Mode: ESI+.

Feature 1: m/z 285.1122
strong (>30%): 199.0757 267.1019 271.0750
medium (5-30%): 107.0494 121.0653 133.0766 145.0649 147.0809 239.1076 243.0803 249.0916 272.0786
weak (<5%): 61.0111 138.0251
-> Ion C17H17O4+, likely [M+H]+ of C17H16O4; structure open. Estimated probability 0.76. tR 189 s.

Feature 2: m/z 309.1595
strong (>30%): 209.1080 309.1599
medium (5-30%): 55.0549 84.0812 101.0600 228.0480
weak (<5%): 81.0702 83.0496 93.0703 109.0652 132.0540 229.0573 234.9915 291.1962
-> Best ion formula, uncertain: C19H21N2O2+. This spectrum alone may not be enough to confirm it. Estimated probability 0.55. tR 191 s.

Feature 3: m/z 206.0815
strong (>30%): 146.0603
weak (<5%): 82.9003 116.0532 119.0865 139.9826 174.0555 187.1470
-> Ion C11H12NO3+, likely [M+H]+ of C11H11NO3; structure open. Estimated probability 0.81. tR 192 s.

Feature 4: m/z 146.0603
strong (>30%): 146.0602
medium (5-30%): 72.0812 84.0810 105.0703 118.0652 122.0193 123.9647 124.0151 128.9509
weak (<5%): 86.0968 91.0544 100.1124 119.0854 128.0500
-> Best ion formula, uncertain: C9H8NO+. tR 193 s.

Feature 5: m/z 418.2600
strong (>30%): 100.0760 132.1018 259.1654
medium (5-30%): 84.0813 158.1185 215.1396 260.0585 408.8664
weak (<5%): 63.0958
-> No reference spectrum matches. Formula: undetermined. By mass alone: 158.1185 C8H16NO2+, 100.0760 C5H10NO+, 84.0813 C5H10N+. tR 198 s.

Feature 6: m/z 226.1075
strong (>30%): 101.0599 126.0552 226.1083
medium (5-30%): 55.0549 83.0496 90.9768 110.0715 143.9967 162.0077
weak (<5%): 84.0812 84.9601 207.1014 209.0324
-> Best ion formula, uncertain: C11H16NO4+. Estimated probability 0.63. tR 199 s.
Possible structures for C11H15NO4 [M+H]+ (probability): 35% 5-(3-hydroxy-2-methyl-4-oxo-1-pyridinyl)pentanoic acid, Cc1c(O)c(=O)ccn1CCCCC(=O)O | 65% not listed

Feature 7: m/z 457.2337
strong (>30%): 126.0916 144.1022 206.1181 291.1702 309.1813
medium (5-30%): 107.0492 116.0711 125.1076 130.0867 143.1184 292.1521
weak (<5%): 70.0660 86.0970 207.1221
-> Best ion formula, uncertain: C25H33N2O6+. Estimated probability 0.50. tR 201 s.
Possible structures for C25H32N2O6 [M+H]+ (probability): 12% O=C(O)CCCN(CCCNC(=O)CCc1ccc(O)cc1)C(=O)CCc1ccc(O)cc1 (in silico) | 88% not listed

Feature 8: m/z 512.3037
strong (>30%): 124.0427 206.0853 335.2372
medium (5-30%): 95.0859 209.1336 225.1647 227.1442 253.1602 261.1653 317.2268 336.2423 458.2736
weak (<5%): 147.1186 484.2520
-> Ion C27H46NO6S+, likely [M+H]+ of C27H45NO6S; structure open. Class: Steroids and steroid derivatives. Estimated probability 0.87. tR 204 s.
Possible structures for C27H45NO6S [M+H]+ (probability): 18% CC(CCC(=O)NCCS(C)(=O)=O)C1CCC2C3C(=O)CC4CC(O)CCC4(C)C3CC(O)C12C (in silico) | 82% not listed

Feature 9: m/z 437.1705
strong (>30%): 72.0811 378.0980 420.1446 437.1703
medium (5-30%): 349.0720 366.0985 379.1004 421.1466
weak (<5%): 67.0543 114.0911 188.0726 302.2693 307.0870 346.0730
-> Best ion formula, uncertain: C24H25N2O6+. Estimated probability 0.82. tR 205 s.

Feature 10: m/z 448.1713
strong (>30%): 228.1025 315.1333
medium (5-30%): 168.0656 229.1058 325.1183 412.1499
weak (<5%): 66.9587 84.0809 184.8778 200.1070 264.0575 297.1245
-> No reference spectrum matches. Candidate ion formulas, none certain: C21H26N3O8+ (score 0.82, explains 88%). If right, neutral C21H25N3O8, [M+H]+. Precursor loses 2 H2O to 412.1499. tR 206 s.

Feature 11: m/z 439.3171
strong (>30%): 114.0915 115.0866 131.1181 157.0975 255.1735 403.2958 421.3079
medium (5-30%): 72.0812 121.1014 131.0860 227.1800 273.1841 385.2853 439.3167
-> Ion C24H43N2O5+, likely [M+H]+ of C24H42N2O5; structure open. Estimated probability 0.86. tR 209 s.

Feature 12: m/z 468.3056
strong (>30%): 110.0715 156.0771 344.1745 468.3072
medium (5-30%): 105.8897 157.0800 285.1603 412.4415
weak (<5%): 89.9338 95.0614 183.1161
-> Ion C24H42N3O6+, likely [M+H]+ of C24H41N3O6; structure open. A better scan would help confirm this. Estimated probability 0.79. tR 214 s.

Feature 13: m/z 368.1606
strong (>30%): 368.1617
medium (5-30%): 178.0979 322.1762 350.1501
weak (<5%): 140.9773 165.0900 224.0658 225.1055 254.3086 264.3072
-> Best ion formula, uncertain: C20H22N3O4+. tR 218 s.

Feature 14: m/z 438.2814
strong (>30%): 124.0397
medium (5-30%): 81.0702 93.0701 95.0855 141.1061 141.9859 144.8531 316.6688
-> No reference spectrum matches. Formula: undetermined. By mass alone: 124.0397 C6H6NO2+, 95.0855 C7H11+, 93.0701 C7H9+. tR 218 s.

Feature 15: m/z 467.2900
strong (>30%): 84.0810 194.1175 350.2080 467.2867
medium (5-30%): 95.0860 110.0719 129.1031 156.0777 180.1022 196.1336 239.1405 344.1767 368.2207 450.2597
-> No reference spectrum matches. Formula: undetermined. By mass alone: 129.1031 C6H13N2O+, 95.0860 C7H11+, 84.0810 C5H10N+. tR 221 s.

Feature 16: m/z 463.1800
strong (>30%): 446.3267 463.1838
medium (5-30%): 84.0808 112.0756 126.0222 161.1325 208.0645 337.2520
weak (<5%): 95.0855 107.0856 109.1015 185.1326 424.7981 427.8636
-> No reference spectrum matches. Formula: undetermined. By mass alone: 161.1325 C12H17+, 84.0808 C5H10N+. tR 222 s.

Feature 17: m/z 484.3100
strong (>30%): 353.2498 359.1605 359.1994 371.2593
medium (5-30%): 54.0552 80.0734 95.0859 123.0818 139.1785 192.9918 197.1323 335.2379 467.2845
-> Best ion formula, uncertain: C26H46NO5S+. Much of the strong signal is not assigned to this ion. tR 223 s.

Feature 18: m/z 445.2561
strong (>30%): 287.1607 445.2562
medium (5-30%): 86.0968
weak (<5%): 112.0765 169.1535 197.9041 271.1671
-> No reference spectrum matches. Formula: undetermined. By mass alone: 112.0765 C6H10NO+, 86.0968 C5H12N+. tR 225 s.

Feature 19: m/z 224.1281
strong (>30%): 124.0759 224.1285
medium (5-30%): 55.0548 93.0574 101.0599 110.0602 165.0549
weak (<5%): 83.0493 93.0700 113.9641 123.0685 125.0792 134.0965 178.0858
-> Best ion formula, uncertain: C12H18NO3+. Estimated probability 0.65. tR 228 s.

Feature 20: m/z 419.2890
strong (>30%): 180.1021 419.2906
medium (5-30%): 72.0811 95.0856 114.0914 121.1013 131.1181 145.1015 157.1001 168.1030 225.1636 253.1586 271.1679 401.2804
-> Ion C24H39N2O4+, likely [M+H]+ of C24H38N2O4; structure open. Estimated probability 0.77. tR 235 s.

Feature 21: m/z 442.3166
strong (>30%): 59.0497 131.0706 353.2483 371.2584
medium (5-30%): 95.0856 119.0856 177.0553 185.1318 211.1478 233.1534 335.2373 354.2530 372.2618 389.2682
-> Tentatively CC(CCC(=O)O)C1CCC2C3C(O)C(O)C4CC(O)CCC4(C)C3CC(O)C12C (C24H40O6, [M+NH4]+). Class: Steroids and steroid derivatives. Estimated probability 0.64. tR 237 s.
Possible structures for C24H40O6 [M+NH4]+ (probability): 64% CC(CCC(=O)O)C1CCC2C3C(O)C(O)C4CC(O)CCC4(C)C3CC(O)C12C | 4% CC(CCC(=O)O)C1CCC2C3C(O)CC4(O)CC(O)CCC4(C)C3CC(O)C12C | 3% 2b-Hydroxycholate, CC(CCC(=O)O)C1CCC2C3C(O)CC4CC(O)C(O)CC4(C)C3CC(O)C12C | 29% not listed

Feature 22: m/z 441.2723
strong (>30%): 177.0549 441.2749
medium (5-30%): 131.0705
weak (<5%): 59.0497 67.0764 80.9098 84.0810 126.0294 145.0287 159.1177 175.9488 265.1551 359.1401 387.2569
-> Best ion formula, uncertain: C24H38N2NaO4+. This ion alone may not settle the call. Estimated probability 0.79. tR 239 s.

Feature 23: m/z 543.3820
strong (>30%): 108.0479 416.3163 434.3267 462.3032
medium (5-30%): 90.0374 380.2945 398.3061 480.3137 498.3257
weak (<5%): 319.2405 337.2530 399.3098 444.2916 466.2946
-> Best ion formula, uncertain: C29H55N2O5S+. Estimated probability 0.67. tR 240 s.

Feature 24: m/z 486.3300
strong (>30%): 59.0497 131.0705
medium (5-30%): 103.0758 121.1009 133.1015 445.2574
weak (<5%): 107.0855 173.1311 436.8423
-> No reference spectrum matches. Candidate ion formulas, none certain: C26H45N3NaO4+ (score 0.11, explains 83%). By mass alone: 131.0705 C6H11O3+, 103.0758 C5H11O2+, 59.0497 C3H7O+. tR 242 s.

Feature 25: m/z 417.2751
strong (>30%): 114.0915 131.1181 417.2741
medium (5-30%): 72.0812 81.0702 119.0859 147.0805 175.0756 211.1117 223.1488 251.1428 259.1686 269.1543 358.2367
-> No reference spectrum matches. Candidate ion formulas, none certain: C24H37N2O4+ (score 0.76, explains 92%). By mass alone: 131.1181 C6H15N2O+, 114.0915 C6H12NO+, 72.0812 C4H10N+. tR 243 s.

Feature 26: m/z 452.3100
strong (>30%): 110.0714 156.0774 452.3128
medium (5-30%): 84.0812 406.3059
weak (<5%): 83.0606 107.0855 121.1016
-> Ion C24H42N3O5+, likely [M+H]+ of C24H41N3O5; structure open. A better scan would help confirm this. Estimated probability 0.79. tR 246 s.
Possible structures for C24H41N3O5 [M+H]+ (probability): 9% O=C(O)CCCCCCCCCCCCCCCCC(=O)NC(Cc1cnc[nH]1)C(=O)O (in silico) | 3% O=C(CCCCCCCC1OC1CCCCCCCCO)NC(Cc1cnc[nH]1)C(=O)O (in silico) | 88% not listed

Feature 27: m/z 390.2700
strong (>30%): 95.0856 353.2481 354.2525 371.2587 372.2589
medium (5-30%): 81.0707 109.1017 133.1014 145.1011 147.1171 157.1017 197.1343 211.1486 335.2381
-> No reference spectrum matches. Formula: undetermined. By mass alone: 157.1017 C12H13+, 145.1011 C11H13+, 95.0856 C7H11+. tR 247 s.

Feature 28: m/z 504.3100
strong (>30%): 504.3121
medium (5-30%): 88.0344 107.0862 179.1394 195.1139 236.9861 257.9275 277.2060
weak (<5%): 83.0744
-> The ion is C27H47NNaO4S+. This ion alone may not settle the call. tR 253 s.

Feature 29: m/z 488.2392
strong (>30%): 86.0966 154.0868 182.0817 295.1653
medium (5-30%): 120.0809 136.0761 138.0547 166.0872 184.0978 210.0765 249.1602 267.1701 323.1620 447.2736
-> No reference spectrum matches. Candidate ion formulas, none certain: C25H34N3O7+ (score 0.36, explains 94%). By mass alone: 154.0868 C8H12NO2+, 120.0809 C8H10N+, 86.0966 C5H12N+. tR 254 s.

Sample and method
Sample origin: Rattus norvegicus
Mass spectrometer: Q Exactive
Preparation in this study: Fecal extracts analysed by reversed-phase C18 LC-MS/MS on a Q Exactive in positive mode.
Treatment: prebiotic diet
Material: feces
Project: ONR Primary - Rat - fecal
